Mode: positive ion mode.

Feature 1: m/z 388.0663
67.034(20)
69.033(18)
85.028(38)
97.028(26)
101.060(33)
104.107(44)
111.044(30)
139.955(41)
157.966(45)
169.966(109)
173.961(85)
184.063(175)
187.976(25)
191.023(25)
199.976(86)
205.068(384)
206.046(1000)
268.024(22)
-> Ranked ion formulas (unconfirmed): C10H20N3O9P2+ (90% of fragment height). Eluted at 1.5 min.

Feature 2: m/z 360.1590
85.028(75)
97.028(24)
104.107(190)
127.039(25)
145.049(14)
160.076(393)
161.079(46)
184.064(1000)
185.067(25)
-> Ranked ion formulas (unconfirmed): C15H26N3O5S+ (95% of fragment height). By mass alone: 104.107 C5H14NO+, 85.028 C4H5O2+. Often a marker: 104.107 (choline); isomers are possible. Eluted at 1.6 min.

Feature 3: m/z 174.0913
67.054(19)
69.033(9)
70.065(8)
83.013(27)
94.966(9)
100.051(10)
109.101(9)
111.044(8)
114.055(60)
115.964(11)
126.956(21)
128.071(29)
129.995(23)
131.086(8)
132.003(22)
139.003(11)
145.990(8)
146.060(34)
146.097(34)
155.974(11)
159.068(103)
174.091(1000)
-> Peaks explained: 146.097 C10H12N+, 146.060 C9H8NO+, 69.033 C4H5O+, 67.054 C5H7+. The ion is C11H12NO+. Possibly formed in the source. Eluted at 1.7 min.

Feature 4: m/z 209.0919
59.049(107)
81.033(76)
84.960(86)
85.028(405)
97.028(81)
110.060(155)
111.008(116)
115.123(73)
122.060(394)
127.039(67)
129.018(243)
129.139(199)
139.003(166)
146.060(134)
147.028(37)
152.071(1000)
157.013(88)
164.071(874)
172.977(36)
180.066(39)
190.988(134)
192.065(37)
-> Peaks explained: 164.071 C9H10NO2+, 152.071 C8H10NO2+. C10H13N2O3+; most likely C10H12N2O3 as [M+H]+. No structure assigned. Confidence 0.84. Eluted at 1.7 min.

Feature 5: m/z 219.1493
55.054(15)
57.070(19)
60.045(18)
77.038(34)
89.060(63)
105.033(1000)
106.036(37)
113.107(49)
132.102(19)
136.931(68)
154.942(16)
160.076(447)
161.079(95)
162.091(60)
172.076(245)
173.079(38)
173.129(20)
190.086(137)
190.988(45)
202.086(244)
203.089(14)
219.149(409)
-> Fragments: 162.091 C10H12NO+, 160.076 C10H10NO+, 113.107 C6H13N2+, 105.033 C7H5O+. C13H19N2O+; most likely C13H18N2O as [M+H]+. No structure assigned. Confidence 0.90. Eluted at 1.7 min.

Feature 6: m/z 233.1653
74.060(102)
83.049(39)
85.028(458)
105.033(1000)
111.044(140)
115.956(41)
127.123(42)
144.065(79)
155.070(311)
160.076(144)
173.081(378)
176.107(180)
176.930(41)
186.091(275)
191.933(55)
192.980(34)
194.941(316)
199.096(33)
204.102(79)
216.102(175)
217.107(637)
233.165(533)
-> Tentative composition C14H21N2O+. The call may need more than this one scan. Some main peaks are unassigned, so the spectrum may be mixed. Eluted at 1.8 min.

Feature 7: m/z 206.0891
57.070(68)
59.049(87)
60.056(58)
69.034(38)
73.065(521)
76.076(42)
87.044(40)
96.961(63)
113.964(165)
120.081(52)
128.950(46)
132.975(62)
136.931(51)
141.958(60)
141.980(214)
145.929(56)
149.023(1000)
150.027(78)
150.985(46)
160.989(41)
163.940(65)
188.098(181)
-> Tentative composition C12H13O3+. What was isolated is the M+1 isotope of that ion. Confidence 0.87. Eluted at 1.8 min.

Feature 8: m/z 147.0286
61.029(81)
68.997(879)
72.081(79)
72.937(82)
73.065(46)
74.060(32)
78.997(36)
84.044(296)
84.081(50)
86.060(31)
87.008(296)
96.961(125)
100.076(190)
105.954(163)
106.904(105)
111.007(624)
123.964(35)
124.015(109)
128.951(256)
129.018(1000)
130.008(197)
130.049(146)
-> Tentative composition C5H7O5+. Possibly formed in the source. Confidence 0.86. Eluted at 1.8 min.

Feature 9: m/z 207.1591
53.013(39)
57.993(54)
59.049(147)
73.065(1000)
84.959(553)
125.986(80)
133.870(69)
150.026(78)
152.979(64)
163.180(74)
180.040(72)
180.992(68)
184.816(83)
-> C10H23O4+; most likely C10H22O4 as [M+H]+. No structure assigned. The call may need more than this one scan. Confidence 0.70. Eluted at 1.9 min.
Possible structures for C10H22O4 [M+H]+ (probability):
- 32% COCC(C)OCC(C)OCC(C)O
- 3% 2-[2-(2-methoxypropoxy)propoxy]propan-1-ol, COC(C)COC(C)COC(C)CO
- 65% something else

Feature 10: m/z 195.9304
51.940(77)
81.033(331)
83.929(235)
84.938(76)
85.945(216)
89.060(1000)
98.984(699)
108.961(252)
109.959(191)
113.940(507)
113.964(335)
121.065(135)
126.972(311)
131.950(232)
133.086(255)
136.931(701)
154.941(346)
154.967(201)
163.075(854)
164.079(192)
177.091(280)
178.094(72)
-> No confident match or formula. Eluted at 2.0 min.

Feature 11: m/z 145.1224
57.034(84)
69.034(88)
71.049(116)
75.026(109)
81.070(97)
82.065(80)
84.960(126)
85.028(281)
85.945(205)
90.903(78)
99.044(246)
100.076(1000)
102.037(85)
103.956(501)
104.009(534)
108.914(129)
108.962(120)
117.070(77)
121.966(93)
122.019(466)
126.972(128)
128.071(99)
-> Fragment formulas: 81.070 C6H9+, 71.049 C4H7O+, 69.034 C4H5O+, 57.034 C3H5O+. C8H17O2+; most likely C8H16O2 as [M+H]+. No structure assigned. Some main peaks are unassigned, so the spectrum may be mixed. Eluted at 2.2 min.

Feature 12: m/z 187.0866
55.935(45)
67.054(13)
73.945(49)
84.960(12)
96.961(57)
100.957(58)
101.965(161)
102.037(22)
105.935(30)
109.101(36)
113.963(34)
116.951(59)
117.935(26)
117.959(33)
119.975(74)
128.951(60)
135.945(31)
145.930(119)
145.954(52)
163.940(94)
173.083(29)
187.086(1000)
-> By mass alone: 109.101 C8H13+, 67.054 C5H7+. Eluted at 2.4 min.

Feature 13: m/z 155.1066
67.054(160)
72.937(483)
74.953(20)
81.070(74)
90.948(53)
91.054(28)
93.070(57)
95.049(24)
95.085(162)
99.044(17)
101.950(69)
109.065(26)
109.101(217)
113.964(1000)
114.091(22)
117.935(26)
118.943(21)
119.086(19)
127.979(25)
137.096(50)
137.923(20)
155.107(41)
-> Assigned ions: 109.101 C8H13+, 95.085 C7H11+, 67.054 C5H7+. C9H15O2+; most likely C9H14O2 as [M+H]+. No structure assigned. Some main peaks are unassigned, so the spectrum may be mixed. Eluted at 2.5 min.

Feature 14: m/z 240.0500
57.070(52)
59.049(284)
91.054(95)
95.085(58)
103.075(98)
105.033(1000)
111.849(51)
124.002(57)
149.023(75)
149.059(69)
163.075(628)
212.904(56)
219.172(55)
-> Assigned ions: 149.059 C9H9O2+, 149.023 C8H5O3+, 105.033 C7H5O+, 91.054 C7H7+. Tentative composition C10H10NO6+. Confidence 0.51. Eluted at 3.3 min.

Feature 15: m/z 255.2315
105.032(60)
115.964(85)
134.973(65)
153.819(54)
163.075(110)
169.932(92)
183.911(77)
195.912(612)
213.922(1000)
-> Reads as inorganic or metal-containing ion. Confidence 0.80. Eluted at 3.7 min.

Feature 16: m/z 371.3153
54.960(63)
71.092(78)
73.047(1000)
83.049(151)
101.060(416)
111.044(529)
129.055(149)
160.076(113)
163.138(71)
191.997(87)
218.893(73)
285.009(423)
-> Reads as siloxane background ion. Confidence 0.95. Eluted at 4.5 min.

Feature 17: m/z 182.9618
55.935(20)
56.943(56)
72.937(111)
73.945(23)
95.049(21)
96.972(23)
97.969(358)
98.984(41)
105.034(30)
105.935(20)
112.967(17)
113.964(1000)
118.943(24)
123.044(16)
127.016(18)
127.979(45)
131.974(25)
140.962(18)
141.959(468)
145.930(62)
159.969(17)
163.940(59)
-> Reads as inorganic or metal-containing ion. Confidence 0.80. Eluted at 4.7 min.

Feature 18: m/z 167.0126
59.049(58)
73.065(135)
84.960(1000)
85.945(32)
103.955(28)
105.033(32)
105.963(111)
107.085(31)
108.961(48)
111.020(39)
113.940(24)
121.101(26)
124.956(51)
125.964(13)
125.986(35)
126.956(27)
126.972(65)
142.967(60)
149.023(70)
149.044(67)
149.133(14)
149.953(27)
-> By mass alone: 59.049 C3H7O+. Eluted at 5.2 min.

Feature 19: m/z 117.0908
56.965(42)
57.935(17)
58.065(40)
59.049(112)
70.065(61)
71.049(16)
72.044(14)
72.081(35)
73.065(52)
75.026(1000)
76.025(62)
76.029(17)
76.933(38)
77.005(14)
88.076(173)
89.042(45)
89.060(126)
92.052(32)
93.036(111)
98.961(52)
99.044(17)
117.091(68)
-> The ion is C6H13O2+. This scan alone may not settle the call. Some main peaks are unassigned, so the spectrum may be mixed. Eluted at 5.3 min.

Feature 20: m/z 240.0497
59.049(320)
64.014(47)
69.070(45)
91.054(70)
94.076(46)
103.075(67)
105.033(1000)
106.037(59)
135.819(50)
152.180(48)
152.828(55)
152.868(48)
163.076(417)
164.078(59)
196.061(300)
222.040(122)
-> Peaks explained: 196.061 C9H10NO4+, 105.033 C7H5O+. Tentative composition C10H10NO6+. Confidence 0.51. Eluted at 5.8 min.

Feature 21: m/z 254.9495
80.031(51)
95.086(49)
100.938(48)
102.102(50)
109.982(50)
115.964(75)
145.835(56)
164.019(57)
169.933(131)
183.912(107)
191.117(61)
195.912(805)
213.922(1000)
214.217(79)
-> Reads as inorganic or metal-containing ion. Confidence 0.80. Eluted at 6.1 min.

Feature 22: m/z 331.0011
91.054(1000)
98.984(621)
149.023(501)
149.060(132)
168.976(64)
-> Ranked ion formulas (unconfirmed): C13H9ClFO7+ (100% of fragment height); C12H9FO8P+ (100% of fragment height); C10H13NaO7PS+ (100% of fragment height). By mass alone: 91.054 C7H7+. Often a marker: 91.054 (benzyl or tropylium); isomers are possible. Eluted at 6.7 min.

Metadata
Organisms in the study include: Aspergillaceae sp., Meruliaceae sp.
Mass spectrometer: Q Exactive Plus
This injection: material: surface swab of wetted wood coupon (microbial growth); method: reverse phase LC-MS/MS, Q Exactive Plus; extract: ethanol swab extract
Data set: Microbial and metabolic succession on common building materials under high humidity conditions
